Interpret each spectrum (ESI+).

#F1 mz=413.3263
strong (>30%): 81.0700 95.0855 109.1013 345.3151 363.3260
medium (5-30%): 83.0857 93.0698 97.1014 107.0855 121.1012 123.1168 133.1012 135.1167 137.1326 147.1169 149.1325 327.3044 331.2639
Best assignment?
Likely formula C24H44O5 ([M+H]+, ion C24H45O5+). Estimated probability 0.72. Observed at 676 s.
Peak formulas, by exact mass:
331.2639: C22H35O2+ (C2H10O3 lost)
149.1325: C11H17+
147.1169: C11H15+
137.1326: C10H17+
135.1167: C10H15+
133.1012: C10H13+
123.1168: C9H15+
121.1012: C9H13+
109.1013: C8H13+
107.0855: C8H11+
97.1014: C7H13+
95.0855: C7H11+
93.0698: C7H9+
83.0857: C6H11+
81.0700: C6H9+

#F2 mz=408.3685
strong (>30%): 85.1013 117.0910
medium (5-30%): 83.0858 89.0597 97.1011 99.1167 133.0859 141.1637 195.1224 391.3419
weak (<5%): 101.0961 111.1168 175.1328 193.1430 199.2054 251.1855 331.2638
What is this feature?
Tentatively 2-[2-[2-(2-tetradecoxyethoxy)ethoxy]ethoxy]ethanol, CCCCCCCCCCCCCCOCCOCCOCCOCCO or a related isomer (C22H46O5, [M+NH4]+). Class: Organooxygen compounds. Estimated probability 0.51. Observed at 679 s.
Structure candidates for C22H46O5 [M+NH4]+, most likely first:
CCCCCCCCCCOCC(C)OCC(C)OCC(C)OCC(C)O, p=0.25
2-[2-[2-(2-tetradecoxyethoxy)ethoxy]ethoxy]ethanol, CCCCCCCCCCCCCCOCCOCCOCCOCCO, p=0.14
1-[2-[2-[2-(2-butoxyethoxy)ethoxy]ethoxy]ethoxy]decane, CCCCCCCCCCOCCOCCOCCOCCOCCCC, p=0.10
something else, p=0.51
Peak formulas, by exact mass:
391.3419: C22H47O5+ (NH3 lost)
251.1855: C12H27O5+
195.1224: C8H19O5+
193.1430: C9H21O4+
141.1637: C10H21+
117.0910: C6H13O2+
111.1168: C8H15+
99.1167: C7H15+
97.1011: C7H13+
85.1013: C6H13+
83.0858: C6H11+

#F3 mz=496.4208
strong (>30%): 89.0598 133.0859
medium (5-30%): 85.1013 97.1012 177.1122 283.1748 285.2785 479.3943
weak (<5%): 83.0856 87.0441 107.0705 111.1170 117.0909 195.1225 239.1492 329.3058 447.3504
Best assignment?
Tentatively 3,6,9,12,15,18-Hexaoxadotriacontan-1-ol, CCCCCCCCCCCCCCOCCOCCOCCOCCOCCOCCO or a related isomer (C26H54O7, [M+NH4]+). Class: Organooxygen compounds. Estimated probability 0.59. Observed at 680 s.
Structure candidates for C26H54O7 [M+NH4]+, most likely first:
3,6,9,12,15,18-Hexaoxadotriacontan-1-ol, CCCCCCCCCCCCCCOCCOCCOCCOCCOCCOCCO, p=0.59
something else, p=0.41
Peak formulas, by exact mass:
479.3943: C26H55O7+ (NH3 lost)
283.1748: C12H27O7+
97.1012: C7H13+
85.1013: C6H13+
83.0856: C6H11+

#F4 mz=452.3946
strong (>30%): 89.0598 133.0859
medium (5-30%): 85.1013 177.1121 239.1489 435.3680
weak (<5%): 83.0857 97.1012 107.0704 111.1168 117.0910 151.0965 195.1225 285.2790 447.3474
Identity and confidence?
Tentatively CCCCCCCCCCCCCCOCCOCCOCCOCCOCCO or a related isomer (C24H50O6, [M+NH4]+). Class: Organooxygen compounds. Estimated probability 0.54. Observed at 680 s.
Structure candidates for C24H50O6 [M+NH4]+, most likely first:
CCCCCCCCCCCCCCOCCOCCOCCOCCOCCO, p=0.54
something else, p=0.46
Peak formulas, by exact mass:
435.3680: C24H51O6+ (NH3 lost)
239.1489: C10H23O6+
151.0965: C6H15O4+
97.1012: C7H13+
85.1013: C6H13+
83.0857: C6H11+

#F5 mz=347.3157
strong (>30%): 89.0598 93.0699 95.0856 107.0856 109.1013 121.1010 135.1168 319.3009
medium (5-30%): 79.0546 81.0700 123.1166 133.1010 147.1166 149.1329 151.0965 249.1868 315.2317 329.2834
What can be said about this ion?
Tentative composition C20H43O4+. Estimated probability 0.55. Observed at 683 s.
Structure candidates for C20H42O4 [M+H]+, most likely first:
icosane-1,2,3,4-tetrol, CCCCCCCCCCCCCCCCC(O)C(O)C(O)CO, p=0.10
3-(6-methoxyhexyl)tridecane-1,2,3-triol, CCCCCCCCCCC(O)(CCCCCCOC)C(O)CO, p=0.03
something else, p=0.87
Peak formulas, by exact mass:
151.0965: C6H15O4+
149.1329: C11H17+
147.1166: C11H15+
135.1168: C10H15+
133.1010: C10H13+
123.1166: C9H15+
121.1010: C9H13+
109.1013: C8H13+
107.0856: C8H11+
95.0856: C7H11+
93.0699: C7H9+
81.0700: C6H9+
79.0546: C6H7+

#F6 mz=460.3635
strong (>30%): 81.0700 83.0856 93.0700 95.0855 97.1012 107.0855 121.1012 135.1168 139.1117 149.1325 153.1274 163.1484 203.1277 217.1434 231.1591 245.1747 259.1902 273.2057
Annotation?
Likely formula C25H46O6 ([M+NH4]+, ion C25H50NO6+). Estimated probability 0.90. Observed at 684 s.
Peak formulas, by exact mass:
273.2057: C15H29O4+
259.1902: C14H27O4+
245.1747: C13H25O4+
231.1591: C12H23O4+
217.1434: C11H21O4+
203.1277: C10H19O4+
163.1484: C12H19+
153.1274: C10H17O+
149.1325: C11H17+
139.1117: C9H15O+
135.1168: C10H15+
121.1012: C9H13+
107.0855: C8H11+
97.1012: C7H13+
95.0855: C7H11+
93.0700: C7H9+
83.0856: C6H11+
81.0700: C6H9+

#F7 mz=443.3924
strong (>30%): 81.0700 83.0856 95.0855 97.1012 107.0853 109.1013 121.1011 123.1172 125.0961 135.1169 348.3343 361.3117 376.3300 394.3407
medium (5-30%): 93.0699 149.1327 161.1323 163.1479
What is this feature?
Likely formula C26H48O4 ([M+NH4]+, ion C26H52NO4+). The selected precursor is its M+1 isotope peak. Estimated probability 0.85. Observed at 685 s.

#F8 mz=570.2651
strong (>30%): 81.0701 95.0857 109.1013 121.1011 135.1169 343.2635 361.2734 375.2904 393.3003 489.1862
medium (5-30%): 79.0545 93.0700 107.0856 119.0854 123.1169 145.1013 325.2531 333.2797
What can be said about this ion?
Fragments with one fitting formula: 145.1013 C11H13+, 135.1169 C10H15+, 123.1169 C9H15+, 121.1011 C9H13+, 119.0854 C9H11+, 109.1013 C8H13+, 107.0856 C8H11+, 95.0857 C7H11+, 93.0700 C7H9+, 81.0701 C6H9+, 79.0545 C6H7+. Candidate ion formulas, none certain: C26H40N3O11+ (score 0.25, explains 100%). Observed at 691 s.

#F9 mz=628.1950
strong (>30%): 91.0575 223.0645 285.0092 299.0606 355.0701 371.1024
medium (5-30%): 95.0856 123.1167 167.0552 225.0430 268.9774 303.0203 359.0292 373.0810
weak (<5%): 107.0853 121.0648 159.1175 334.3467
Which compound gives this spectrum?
Likely siloxane background ion. Estimated probability 0.95. Observed at 692 s.

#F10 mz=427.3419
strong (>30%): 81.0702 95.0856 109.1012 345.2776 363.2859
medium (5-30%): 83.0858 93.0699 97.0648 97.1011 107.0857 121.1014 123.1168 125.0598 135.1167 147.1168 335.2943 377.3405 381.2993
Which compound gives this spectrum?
Likely formula C25H46O5 ([M+H]+, ion C25H47O5+). Estimated probability 0.96. Observed at 693 s.
Peak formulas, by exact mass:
381.2993: C23H41O4+ (C2H6O lost)
345.2776: C23H37O2+ (C2H10O3 lost)
335.2943: C22H39O2+ (C3H8O3 lost)
147.1168: C11H15+
135.1167: C10H15+
125.0598: C7H9O2+
123.1168: C9H15+
121.1014: C9H13+
109.1012: C8H13+
107.0857: C8H11+
97.1011: C7H13+
97.0648: C6H9O+
95.0856: C7H11+
93.0699: C7H9+
83.0858: C6H11+
81.0702: C6H9+

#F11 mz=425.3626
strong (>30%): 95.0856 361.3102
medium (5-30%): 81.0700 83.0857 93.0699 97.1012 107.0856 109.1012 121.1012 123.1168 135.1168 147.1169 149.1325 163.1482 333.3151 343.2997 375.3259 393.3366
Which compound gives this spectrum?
The ion is C26H49O4+. Class: Fatty Acyls. This scan alone may not settle the call. Estimated probability 0.98. Observed at 693 s.
Peak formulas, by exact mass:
393.3366: C25H45O3+ (CH4O lost)
375.3259: C25H43O2+ (CH6O2 lost)
361.3102: C24H41O2+ (C2H8O2 lost)
343.2997: C24H39O+ (C2H10O3 lost)
333.3151: C23H41O+ (C3H8O3 lost)
163.1482: C12H19+
149.1325: C11H17+
147.1169: C11H15+
135.1168: C10H15+
123.1168: C9H15+
121.1012: C9H13+
109.1012: C8H13+
107.0856: C8H11+
97.1012: C7H13+
95.0856: C7H11+
93.0699: C7H9+
83.0857: C6H11+
81.0700: C6H9+

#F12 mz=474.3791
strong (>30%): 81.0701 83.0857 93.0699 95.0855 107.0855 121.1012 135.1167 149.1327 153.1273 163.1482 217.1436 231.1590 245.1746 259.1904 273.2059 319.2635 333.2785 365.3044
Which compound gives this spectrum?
Likely formula C26H48O6 ([M+NH4]+, ion C26H52NO6+). Class: Fatty Acyls. Estimated probability 0.83. Observed at 694 s.
Peak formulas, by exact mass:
365.3044: C23H41O3+
273.2059: C15H29O4+
259.1904: C14H27O4+
245.1746: C13H25O4+
231.1590: C12H23O4+
217.1436: C11H21O4+
163.1482: C12H19+
153.1273: C10H17O+
149.1327: C11H17+
135.1167: C10H15+
121.1012: C9H13+
107.0855: C8H11+
95.0855: C7H11+
93.0699: C7H9+
83.0857: C6H11+
81.0701: C6H9+

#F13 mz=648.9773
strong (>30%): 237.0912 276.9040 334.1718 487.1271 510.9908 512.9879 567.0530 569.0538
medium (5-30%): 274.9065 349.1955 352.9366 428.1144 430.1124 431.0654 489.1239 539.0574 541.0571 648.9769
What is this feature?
No confident match or formula. Observed at 695 s.

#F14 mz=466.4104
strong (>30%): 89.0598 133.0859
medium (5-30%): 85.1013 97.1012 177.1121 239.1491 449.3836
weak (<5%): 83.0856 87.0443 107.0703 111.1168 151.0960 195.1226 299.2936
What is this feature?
Tentatively CCCCCCCCCCCCCCCOCCOCCOCCOCCOCCO or a related isomer (C25H52O6, [M+NH4]+). Class: Organooxygen compounds. Estimated probability 0.54. Observed at 696 s.
Structure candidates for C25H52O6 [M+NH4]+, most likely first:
CCCCCCCCCCCCCCCOCCOCCOCCOCCOCCO, p=0.54
something else, p=0.46
Peak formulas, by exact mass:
449.3836: C25H53O6+ (NH3 lost)
239.1491: C10H23O6+
97.1012: C7H13+
85.1013: C6H13+
83.0856: C6H11+

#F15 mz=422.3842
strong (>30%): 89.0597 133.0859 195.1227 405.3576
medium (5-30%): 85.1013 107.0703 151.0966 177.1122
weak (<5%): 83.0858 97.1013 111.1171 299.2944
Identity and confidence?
Tentatively 2-[2-[2-(2-pentadecoxyethoxy)ethoxy]ethoxy]ethanol, CCCCCCCCCCCCCCCOCCOCCOCCOCCO or a related isomer (C23H48O5, [M+NH4]+). Class: Organooxygen compounds. Estimated probability 0.52. Observed at 696 s.
Structure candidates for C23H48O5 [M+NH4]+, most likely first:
2-[2-[2-(2-pentadecoxyethoxy)ethoxy]ethoxy]ethanol, CCCCCCCCCCCCCCCOCCOCCOCCOCCO, p=0.52
something else, p=0.48
Peak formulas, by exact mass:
405.3576: C23H49O5+ (NH3 lost)
195.1227: C8H19O5+
151.0966: C6H15O4+
107.0703: C4H11O3+
85.1013: C6H13+

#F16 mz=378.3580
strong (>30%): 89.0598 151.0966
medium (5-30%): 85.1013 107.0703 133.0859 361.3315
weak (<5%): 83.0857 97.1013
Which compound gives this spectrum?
Tentatively 2-[2-(2-pentadecoxyethoxy)ethoxy]ethanol, CCCCCCCCCCCCCCCOCCOCCOCCO or a related isomer (C21H44O4, [M+NH4]+). Class: Organooxygen compounds. Estimated probability 0.66. Observed at 697 s.
Structure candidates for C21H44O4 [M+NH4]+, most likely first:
2-[2-(2-pentadecoxyethoxy)ethoxy]ethanol, CCCCCCCCCCCCCCCOCCOCCOCCO, p=0.66
something else, p=0.34
Peak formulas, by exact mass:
361.3315: C21H45O4+ (NH3 lost)
151.0966: C6H15O4+
107.0703: C4H11O3+
85.1013: C6H13+

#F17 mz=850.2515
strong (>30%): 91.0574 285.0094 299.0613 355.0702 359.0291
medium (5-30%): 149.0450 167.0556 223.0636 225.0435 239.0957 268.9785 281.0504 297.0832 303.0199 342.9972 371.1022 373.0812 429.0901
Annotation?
Likely siloxane background ion. Estimated probability 0.95. Observed at 701 s.

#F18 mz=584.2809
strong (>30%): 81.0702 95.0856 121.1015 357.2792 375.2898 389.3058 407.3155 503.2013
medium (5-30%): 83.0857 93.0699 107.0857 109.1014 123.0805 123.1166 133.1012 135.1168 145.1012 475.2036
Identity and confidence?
Fragments with one fitting formula: 145.1012 C11H13+, 135.1168 C10H15+, 133.1012 C10H13+, 123.1166 C9H15+, 123.0805 C8H11O+, 121.1015 C9H13+, 109.1014 C8H13+, 107.0857 C8H11+, 95.0856 C7H11+, 93.0699 C7H9+, 83.0857 C6H11+, 81.0702 C6H9+. Candidate ion formulas, none certain: C27H42N3O11+ (score 0.22, explains 100%). Observed at 701 s.

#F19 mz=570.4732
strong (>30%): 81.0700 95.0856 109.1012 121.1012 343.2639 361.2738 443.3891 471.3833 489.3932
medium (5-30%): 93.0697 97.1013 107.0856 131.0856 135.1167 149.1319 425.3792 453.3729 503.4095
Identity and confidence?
Likely formula C33H60O6 ([M+NH4]+, ion C33H64NO6+). Estimated probability 0.98. Observed at 704 s.
Peak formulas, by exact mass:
503.4095: C32H55O4+ (CH9NO2 lost)
489.3932: C31H53O4+ (C2H11NO2 lost)
471.3833: C31H51O3+ (C2H13NO3 lost)
453.3729: C31H49O2+
443.3891: C30H51O2+
425.3792: C30H49O+
149.1319: C11H17+
135.1167: C10H15+
131.0856: C10H11+
121.1012: C9H13+
109.1012: C8H13+
107.0856: C8H11+
97.1013: C7H13+
95.0856: C7H11+
93.0697: C7H9+
81.0700: C6H9+

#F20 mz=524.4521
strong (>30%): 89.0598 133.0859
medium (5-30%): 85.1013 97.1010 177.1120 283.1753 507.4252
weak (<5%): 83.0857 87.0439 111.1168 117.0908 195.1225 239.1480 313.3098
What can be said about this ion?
Tentatively CCCCCCCCCCCCCCCCOCCOCCOCCOCCOCCOCCO or a related isomer (C28H58O7, [M+NH4]+). Class: Organooxygen compounds. Estimated probability 0.57. Observed at 712 s.
Structure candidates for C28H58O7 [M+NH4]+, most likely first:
CCCCCCCCCCCCCCCCOCCOCCOCCOCCOCCOCCO, p=0.57
something else, p=0.43
Peak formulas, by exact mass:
507.4252: C28H59O7+ (NH3 lost)
283.1753: C12H27O7+
97.1010: C7H13+
85.1013: C6H13+

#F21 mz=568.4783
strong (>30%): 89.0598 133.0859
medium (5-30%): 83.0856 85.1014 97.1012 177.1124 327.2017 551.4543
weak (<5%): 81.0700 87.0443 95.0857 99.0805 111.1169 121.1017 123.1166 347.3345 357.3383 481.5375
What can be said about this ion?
Tentatively CCCCCCCCCCCCCCCCOCCOCCOCCOCCOCCOCCOCCO or a related isomer (C30H62O8, [M+NH4]+). Class: Organooxygen compounds. Estimated probability 0.69. Observed at 713 s.
Structure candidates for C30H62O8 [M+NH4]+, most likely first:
CCCCCCCCCCCCCCCCOCCOCCOCCOCCOCCOCCOCCO, p=0.69
something else, p=0.31
Peak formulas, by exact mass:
327.2017: C14H31O8+
111.1169: C8H15+
97.1012: C7H13+
85.1014: C6H13+
83.0856: C6H11+
81.0700: C6H9+

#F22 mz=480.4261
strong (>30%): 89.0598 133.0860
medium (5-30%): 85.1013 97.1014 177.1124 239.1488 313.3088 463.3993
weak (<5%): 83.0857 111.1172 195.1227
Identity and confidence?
Tentatively 2-[2-[2-[2-(2-hexadecoxyethoxy)ethoxy]ethoxy]ethoxy]ethanol, CCCCCCCCCCCCCCCCOCCOCCOCCOCCOCCO or a related isomer (C26H54O6, [M+NH4]+). Class: Organooxygen compounds. Estimated probability 0.69. Observed at 714 s.
Structure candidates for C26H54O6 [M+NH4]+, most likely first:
2-[2-[2-[2-(2-hexadecoxyethoxy)ethoxy]ethoxy]ethoxy]ethanol, CCCCCCCCCCCCCCCCOCCOCCOCCOCCOCCO, p=0.69
something else, p=0.31
Peak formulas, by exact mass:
463.3993: C26H55O6+ (NH3 lost)
239.1488: C10H23O6+
97.1014: C7H13+
85.1013: C6H13+
83.0857: C6H11+

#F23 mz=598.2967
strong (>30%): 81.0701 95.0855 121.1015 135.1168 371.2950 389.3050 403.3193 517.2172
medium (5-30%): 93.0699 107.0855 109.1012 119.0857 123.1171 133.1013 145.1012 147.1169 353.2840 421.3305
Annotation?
Fragments with one fitting formula: 147.1169 C11H15+, 145.1012 C11H13+, 135.1168 C10H15+, 133.1013 C10H13+, 123.1171 C9H15+, 121.1015 C9H13+, 119.0857 C9H11+, 109.1012 C8H13+, 107.0855 C8H11+, 95.0855 C7H11+, 93.0699 C7H9+, 81.0701 C6H9+. Candidate ion formulas, none certain: C28H44N3O11+ (score 0.25, explains 97%). Observed at 714 s.

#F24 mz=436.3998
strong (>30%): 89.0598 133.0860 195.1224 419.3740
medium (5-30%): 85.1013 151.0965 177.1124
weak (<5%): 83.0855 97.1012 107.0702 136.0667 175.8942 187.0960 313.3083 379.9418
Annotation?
Likely 2-[2-[2-(2-hexadecoxyethoxy)ethoxy]ethoxy]ethanol, CCCCCCCCCCCCCCCCOCCOCCOCCOCCO or a close isomer (C24H50O5, [M+NH4]+). Class: Organooxygen compounds. Estimated probability 0.73. Observed at 715 s.
Structure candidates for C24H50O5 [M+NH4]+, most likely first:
2-[2-[2-(2-hexadecoxyethoxy)ethoxy]ethoxy]ethanol, CCCCCCCCCCCCCCCCOCCOCCOCCOCCO, p=0.73
something else, p=0.27
Peak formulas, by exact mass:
419.3740: C24H51O5+ (NH3 lost)
195.1224: C8H19O5+
151.0965: C6H15O4+
107.0702: C4H11O3+
85.1013: C6H13+

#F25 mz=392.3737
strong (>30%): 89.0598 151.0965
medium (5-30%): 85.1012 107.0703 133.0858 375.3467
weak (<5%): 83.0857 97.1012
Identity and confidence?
Likely 2-[2-(2-hexadecoxyethoxy)ethoxy]ethanol, CCCCCCCCCCCCCCCCOCCOCCOCCO or a close isomer (C22H46O4, [M+NH4]+). Class: Organooxygen compounds. Estimated probability 0.71. Observed at 715 s.
Structure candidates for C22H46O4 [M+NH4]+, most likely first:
2-[2-(2-hexadecoxyethoxy)ethoxy]ethanol, CCCCCCCCCCCCCCCCOCCOCCOCCO, p=0.71
something else, p=0.29
Peak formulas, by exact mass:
375.3467: C22H47O4+ (NH3 lost)
151.0965: C6H15O4+
107.0703: C4H11O3+
85.1012: C6H13+

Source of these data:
Source given for the study: environmental samples
Instrument: Q Exactive
Preparation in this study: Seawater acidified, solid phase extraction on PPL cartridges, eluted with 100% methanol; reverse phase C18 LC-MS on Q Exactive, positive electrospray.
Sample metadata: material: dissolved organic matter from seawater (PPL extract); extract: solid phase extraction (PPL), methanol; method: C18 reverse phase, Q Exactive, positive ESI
Project: Lab ETNP 2017 and 2018
